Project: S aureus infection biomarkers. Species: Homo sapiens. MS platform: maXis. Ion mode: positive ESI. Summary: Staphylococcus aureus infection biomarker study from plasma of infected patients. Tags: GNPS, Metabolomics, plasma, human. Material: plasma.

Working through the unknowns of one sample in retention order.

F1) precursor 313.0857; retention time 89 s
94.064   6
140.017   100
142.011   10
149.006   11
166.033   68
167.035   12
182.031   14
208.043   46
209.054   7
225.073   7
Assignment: Likely Acetaminophen mercapturate, CC(=O)Nc1ccc(O)c(SCC(NC(C)=O)C(=O)O)c1 (C13H16N2O5S, [M+H]+). Class: Carboxylic acids and derivatives. Confidence 0.78.
Candidates for C13H16N2O5S [M+H]+, with the chance of each: Acetaminophen mercapturate, CC(=O)Nc1ccc(O)c(SCC(NC(C)=O)C(=O)O)c1: 0.78; not listed: 0.22
Annotated peaks: 94.064 C6H8N+; 140.017 C6H6NOS+ (C7H11NO4 lost); 149.006 C8H5OS+ (C5H12N2O4 lost); 166.033 C8H8NOS+ (C5H9NO4 lost); 208.043 C10H10NO2S+ (C3H7NO3 lost)

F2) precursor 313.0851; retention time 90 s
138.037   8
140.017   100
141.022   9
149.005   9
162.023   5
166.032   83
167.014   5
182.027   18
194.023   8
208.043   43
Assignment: Likely Acetaminophen mercapturate, CC(=O)Nc1ccc(O)c(SCC(NC(C)=O)C(=O)O)c1 (C13H16N2O5S, [M+H]+). Class: Carboxylic acids and derivatives. Confidence 0.78.
Candidates for C13H16N2O5S [M+H]+, with the chance of each: Acetaminophen mercapturate, CC(=O)Nc1ccc(O)c(SCC(NC(C)=O)C(=O)O)c1: 0.78; not listed: 0.22
Annotated peaks: 138.037 C7H8NS+ (C6H9NO5 lost); 140.017 C6H6NOS+ (C7H11NO4 lost); 149.005 C8H5OS+ (C5H12N2O4 lost); 162.023 C5H8NO3S+ (*SCC(NC(C)=O)C(=O)O); 166.032 C8H8NOS+ (C5H9NO4 lost); 182.027 C8H8NO2S+ (*Sc1cc(NC(C)=O)ccc1O); 208.043 C10H10NO2S+ (C3H7NO3 lost)

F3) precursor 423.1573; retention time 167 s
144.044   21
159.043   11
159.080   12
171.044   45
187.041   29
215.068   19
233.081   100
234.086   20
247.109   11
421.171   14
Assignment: Formula candidates: C23H23N2O6+ (86% of fragment height).

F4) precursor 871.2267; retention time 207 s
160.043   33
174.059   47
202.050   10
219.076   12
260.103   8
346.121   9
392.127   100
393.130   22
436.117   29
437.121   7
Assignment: Ion C38H43N6O14S2+, likely [2M+H]+ of C19H21N3O7S; structure open. Another ion of the same compound would help confirm this. Confidence 0.79.
Annotated peaks: 160.043 C6H10NO2S+; 174.059 C7H12NO2S+; 219.076 C11H11N2O3+

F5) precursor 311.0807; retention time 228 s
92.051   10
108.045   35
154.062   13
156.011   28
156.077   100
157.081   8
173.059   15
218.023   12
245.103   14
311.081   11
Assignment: Likely Sulfadimethoxine, COc1cc(NS(=O)(=O)c2ccc(N)cc2)nc(OC)n1 (C12H14N4O4S, [M+H]+). Class: Benzene and substituted derivatives. Confidence 0.79.
Candidates for C12H14N4O4S [M+H]+, with the chance of each: Sulfadimethoxine, COc1cc(NS(=O)(=O)c2ccc(N)cc2)nc(OC)n1: 0.79; sulphamoprine, COc1cc(OC)nc(NS(=O)(=O)c2ccc(N)cc2)n1: 0.09; Sulfadoxine, COc1ncnc(NS(=O)(=O)c2ccc(N)cc2)c1OC: 0.05; not listed: 0.07
Annotated peaks: 92.051 C6H6N+ (*c1ccc(N)cc1); 108.045 C6H6NO+; 154.062 C6H8N3O2+ (*Nc1cc(OC)nc(OC)n1); 156.011 C6H6NO2S+ (*S(=O)(=O)c1ccc(N)cc1); 156.077 C6H10N3O2+ (*Nc1cc(OC)nc(OC)n1); 218.023 C6H8N3O4S+ (*S(=O)(=O)Nc1cc(OC)nc(OC)n1); 245.103 C12H13N4O2+ (H2O2S lost); 311.081 C12H15N4O4S+ (precursor)

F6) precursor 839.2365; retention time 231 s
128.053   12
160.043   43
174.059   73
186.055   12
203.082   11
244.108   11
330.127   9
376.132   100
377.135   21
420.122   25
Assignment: [2M+H]+ of C19H21N3O6S; best candidate, uncertain: Cc1onc(-c2ccccc2)c1C(=O)NC(C(=O)O)C1NC(C(=O)O)C(C)(C)S1. Another ion of the same compound would help confirm this. Confidence 0.69.
Annotated peaks: 128.053 C6H10NS+; 160.043 C6H10NO2S+; 174.059 C7H12NO2S+; 203.082 C11H11N2O2+

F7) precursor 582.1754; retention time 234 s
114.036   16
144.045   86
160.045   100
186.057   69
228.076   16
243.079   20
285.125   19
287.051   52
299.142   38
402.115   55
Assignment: Ion C25H32N3O11S+, likely [M+H]+ of C25H31N3O11S; structure open. Class: Carboxylic acids and derivatives. Confidence 0.92.
Candidates for C25H31N3O11S [M+H]+, with the chance of each: Cc1onc(-c2ccccc2)c1C(=O)NC(C(=O)OC1OC(CO)C(O)C(O)C1O)C1NC(C(=O)O)C(C)(C)S1 (in silico): 0.11; Cc1onc(-c2ccccc2)c1C(=O)NC(C(=O)O)C1NC(C(=O)OC2OC(CO)C(O)C(O)C2O)C(C)(C)S1 (in silico): 0.08; not listed: 0.81
Annotated peaks: 114.036 C5H8NS+; 144.045 C9H6NO+; 186.057 C11H8NO2+; 228.076 C12H10N3O2+; 285.125 C16H17N2O3+

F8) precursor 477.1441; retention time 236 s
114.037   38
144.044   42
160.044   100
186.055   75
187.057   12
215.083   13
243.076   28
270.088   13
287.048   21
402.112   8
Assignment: Ion C21H25N4O7S+, likely [M+H]+ of C21H24N4O7S; structure open. Class: Carboxylic acids and derivatives. Confidence 0.90.
Candidates for C21H24N4O7S [M+H]+, with the chance of each: Cc1onc(-c2ccccc2)c1C(=O)NC(C(=O)NCC(=O)O)C1NC(C(=O)O)C(C)(C)S1 (in silico): 0.21; not listed: 0.79
Annotated peaks: 114.037 C5H8NS+; 144.044 C9H6NO+; 160.044 C6H10NO2S+; 270.088 C14H12N3O3+; 402.112 C19H20N3O5S+ (C2H5NO2 lost)

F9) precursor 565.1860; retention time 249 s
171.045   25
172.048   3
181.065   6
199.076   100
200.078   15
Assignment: Formula candidates: C22H33N2O15+ (100% of fragment height).

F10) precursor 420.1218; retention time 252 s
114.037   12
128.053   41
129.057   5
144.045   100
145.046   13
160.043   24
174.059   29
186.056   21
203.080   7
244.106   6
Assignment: Likely Cc1onc(-c2ccccc2)c1C(=O)NC(C(=O)O)C1NC(C(=O)O)C(C)(C)S1 (C19H21N3O6S, [M+H]+). Class: Carboxylic acids and derivatives. Confidence 0.85.
Candidates for C19H21N3O6S [M+H]+, with the chance of each: Cc1onc(-c2ccccc2)c1C(=O)NC(C(=O)O)C1NC(C(=O)O)C(C)(C)S1: 0.85; not listed: 0.15
Annotated peaks: 114.037 C5H8NS+; 128.053 C6H10NS+; 144.045 C9H6NO+; 160.043 C6H10NO2S+ (*C1NC(C(=O)O)C(C)(C)S1); 174.059 C7H12NO2S+

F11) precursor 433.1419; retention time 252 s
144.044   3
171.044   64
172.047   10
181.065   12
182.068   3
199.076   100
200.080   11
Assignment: Likely CCOc1ccc2ccccc2c1C(=O)NC(C(=O)O)C1NC(C(=O)O)C(C)(C)S1 (C21H24N2O6S, [M+H]+). Confidence 0.70.
Candidates for C21H24N2O6S [M+H]+, with the chance of each: CCOc1ccc2ccccc2c1C(=O)NC(C(=O)O)C1NC(C(=O)O)C(C)(C)S1: 0.70; not listed: 0.30

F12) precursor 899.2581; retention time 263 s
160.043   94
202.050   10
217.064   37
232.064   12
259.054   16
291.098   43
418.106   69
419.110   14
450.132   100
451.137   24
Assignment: Ion C40H47N6O14S2+, likely [2M+H]+ of C20H23N3O7S; structure open. Another ion of the same compound would help confirm this. Confidence 0.77.
Annotated peaks: 160.043 C6H10NO2S+

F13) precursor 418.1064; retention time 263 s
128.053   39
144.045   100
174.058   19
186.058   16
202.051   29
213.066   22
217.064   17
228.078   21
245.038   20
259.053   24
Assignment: Formula candidates: C19H20N3O6S+ (97% of fragment height).

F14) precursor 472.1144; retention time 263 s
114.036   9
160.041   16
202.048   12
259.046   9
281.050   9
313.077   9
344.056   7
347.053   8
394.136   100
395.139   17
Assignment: Tentative composition C20H23N3NaO7S+. Another ion of the same compound would help confirm this. Confidence 0.70.
Annotated peaks: 160.041 C4H11NNaO2S+; 281.050 C13H13O5S+ (C7H10N3NaO2 lost); 394.136 C19H21N3NaO5+ (CH2O2S lost)

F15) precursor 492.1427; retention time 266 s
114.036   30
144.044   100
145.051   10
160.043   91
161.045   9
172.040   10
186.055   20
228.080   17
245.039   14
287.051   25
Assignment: Tentative composition C22H26N3O8S+. Confidence 0.69.
Annotated peaks: 114.036 C5H8NS+; 144.044 C9H6NO+; 160.043 C6H10NO2S+

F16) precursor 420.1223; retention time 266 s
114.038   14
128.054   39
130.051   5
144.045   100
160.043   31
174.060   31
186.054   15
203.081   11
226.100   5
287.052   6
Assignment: Likely Cc1onc(-c2ccccc2)c1C(=O)NC(C(=O)O)C1NC(C(=O)O)C(C)(C)S1 (C19H21N3O6S, [M+H]+). Class: Carboxylic acids and derivatives. Confidence 0.85.
Candidates for C19H21N3O6S [M+H]+, with the chance of each: Cc1onc(-c2ccccc2)c1C(=O)NC(C(=O)O)C1NC(C(=O)O)C(C)(C)S1: 0.85; not listed: 0.15
Annotated peaks: 114.038 C5H8NS+; 128.054 C6H10NS+; 130.051 C5H8NO3+; 144.045 C9H6NO+; 160.043 C6H10NO2S+ (*C1NC(C(=O)O)C(C)(C)S1); 174.060 C7H12NO2S+; 203.081 C11H11N2O2+ (*NC(=O)c1c(-c2ccccc2)noc1C)

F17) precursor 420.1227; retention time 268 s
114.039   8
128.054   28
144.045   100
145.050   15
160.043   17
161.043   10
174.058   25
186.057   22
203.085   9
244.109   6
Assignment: Likely Cc1onc(-c2ccccc2)c1C(=O)NC(C(=O)O)C1NC(C(=O)O)C(C)(C)S1 (C19H21N3O6S, [M+H]+). Class: Carboxylic acids and derivatives. Confidence 0.85.
Candidates for C19H21N3O6S [M+H]+, with the chance of each: Cc1onc(-c2ccccc2)c1C(=O)NC(C(=O)O)C1NC(C(=O)O)C(C)(C)S1: 0.85; not listed: 0.15
Annotated peaks: 114.039 C5H8NS+; 128.054 C6H10NS+; 144.045 C9H6NO+; 160.043 C6H10NO2S+ (*C1NC(C(=O)O)C(C)(C)S1); 174.058 C7H12NO2S+; 186.057 C11H8NO2+ (*C(=O)c1c(-c2ccccc2)noc1C); 244.109 C13H14N3O2+ (C6H8O4S lost)

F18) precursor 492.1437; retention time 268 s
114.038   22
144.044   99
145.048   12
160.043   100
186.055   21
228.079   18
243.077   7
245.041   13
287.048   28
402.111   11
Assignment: Tentative composition C22H26N3O8S+. Confidence 0.69.
Annotated peaks: 114.038 C5H8NS+; 144.044 C9H6NO+; 160.043 C6H10NO2S+; 228.079 C12H10N3O2+; 243.077 C13H11N2O3+; 287.048 C14H11N2O3S+

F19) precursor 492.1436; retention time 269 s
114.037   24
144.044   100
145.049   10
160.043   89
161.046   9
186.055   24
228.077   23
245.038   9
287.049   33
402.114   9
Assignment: Tentative composition C22H26N3O8S+. Confidence 0.69.
Annotated peaks: 114.037 C5H8NS+; 144.044 C9H6NO+; 160.043 C6H10NO2S+; 228.077 C12H10N3O2+; 287.049 C14H11N2O3S+; 402.114 C19H20N3O5S+ (C3H6O3 lost)

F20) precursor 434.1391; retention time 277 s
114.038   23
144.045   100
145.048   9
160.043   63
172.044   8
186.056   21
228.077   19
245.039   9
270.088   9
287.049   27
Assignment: Tentatively COC(=O)C(NC(=O)c1c(-c2ccccc2)noc1C)C1NC(C(=O)O)C(C)(C)S1 or a related isomer (C20H23N3O6S, [M+H]+). Class: Carboxylic acids and derivatives. Confidence 0.52.
Candidates for C20H23N3O6S [M+H]+, with the chance of each: COC(=O)C(NC(=O)c1c(-c2ccccc2)noc1C)C1NC(C(=O)O)C(C)(C)S1: 0.27; not listed: 0.73
Annotated peaks: 114.038 C5H8NS+; 144.045 C9H6NO+; 160.043 C6H10NO2S+; 172.044 C7H10NO2S+; 228.077 C12H10N3O2+; 245.039 C12H9N2O2S+ (C8H15NO4 lost); 270.088 C14H12N3O3+ (C6H12O3S lost); 287.049 C14H11N2O3S+ (C6H13NO3 lost)

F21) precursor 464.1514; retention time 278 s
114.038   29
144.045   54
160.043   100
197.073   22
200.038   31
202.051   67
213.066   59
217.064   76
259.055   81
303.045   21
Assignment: Formula candidates: C21H26N3O7S+ (100% of fragment height).

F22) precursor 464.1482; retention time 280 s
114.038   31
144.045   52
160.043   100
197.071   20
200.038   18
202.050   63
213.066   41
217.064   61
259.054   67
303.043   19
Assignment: Formula candidates: C21H26N3O7S+ (100% of fragment height).

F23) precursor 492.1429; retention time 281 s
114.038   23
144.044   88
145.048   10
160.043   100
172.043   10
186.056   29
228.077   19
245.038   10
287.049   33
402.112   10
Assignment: Tentative composition C22H26N3O8S+. Confidence 0.69.
Annotated peaks: 114.038 C5H8NS+; 144.044 C9H6NO+; 160.043 C6H10NO2S+; 172.043 C7H10NO2S+; 228.077 C12H10N3O2+; 287.049 C14H11N2O3S+

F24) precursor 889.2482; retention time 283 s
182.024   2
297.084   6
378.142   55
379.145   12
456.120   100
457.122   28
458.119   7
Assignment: Ion C40H46N6NaO12S2+, likely [2M+Na]+ of C20H23N3O6S; structure open. Another ion of the same compound would help confirm this. Confidence 0.77.

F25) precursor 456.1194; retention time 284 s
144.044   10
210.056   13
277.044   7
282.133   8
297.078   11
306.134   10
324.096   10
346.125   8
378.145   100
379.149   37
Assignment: Tentatively COC(=O)C(NC(=O)c1c(-c2ccccc2)noc1C)C1NC(C(=O)O)C(C)(C)S1 or a related isomer (C20H23N3O6S, [M+Na]+). Another ion of the same compound would help confirm this. Confidence 0.50.
Annotated peaks: 144.044 C9H6NO+; 378.145 C19H21N3NaO4+ (CH2O2S lost)

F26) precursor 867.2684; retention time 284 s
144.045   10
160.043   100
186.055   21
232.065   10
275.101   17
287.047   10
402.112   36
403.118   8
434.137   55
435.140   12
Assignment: Tentative composition C40H47N6O12S2+. Another ion of the same compound would help confirm this. Confidence 0.67.
Annotated peaks: 144.045 C9H6NO+; 160.043 C6H10NO2S+

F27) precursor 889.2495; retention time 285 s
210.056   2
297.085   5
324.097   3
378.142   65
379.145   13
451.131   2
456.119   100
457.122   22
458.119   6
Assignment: Ion C40H46N6NaO12S2+, likely [2M+Na]+ of C20H23N3O6S; structure open. Another ion of the same compound would help confirm this. Confidence 0.77.

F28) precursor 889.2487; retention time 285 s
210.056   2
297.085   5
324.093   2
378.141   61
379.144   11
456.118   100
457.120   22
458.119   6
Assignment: Ion C40H46N6NaO12S2+, likely [2M+Na]+ of C20H23N3O6S; structure open. Another ion of the same compound would help confirm this. Confidence 0.77.

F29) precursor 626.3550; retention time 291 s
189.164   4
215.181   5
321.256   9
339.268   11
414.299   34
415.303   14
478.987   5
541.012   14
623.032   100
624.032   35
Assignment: Ion formula C32H52NO11+; adduct and structure open. Some main peaks are unassigned, so the spectrum may be mixed.

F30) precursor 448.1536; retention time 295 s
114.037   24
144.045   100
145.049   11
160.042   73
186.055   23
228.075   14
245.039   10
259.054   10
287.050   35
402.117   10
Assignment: Ion C21H26N3O6S+, likely [M+H]+ of C21H25N3O6S; structure open. Confidence 0.85.
Candidates for C21H25N3O6S [M+H]+, with the chance of each: CCOC(=O)C(NC(=O)c1c(-c2ccccc2)noc1C)C1NC(C(=O)O)C(C)(C)S1 (in silico): 0.23; not listed: 0.77
Annotated peaks: 114.037 C5H8NS+; 144.045 C9H6NO+; 160.042 C6H10NO2S+; 259.054 C13H11N2O2S+ (C8H15NO4 lost); 287.050 C14H11N2O3S+ (C7H15NO3 lost)
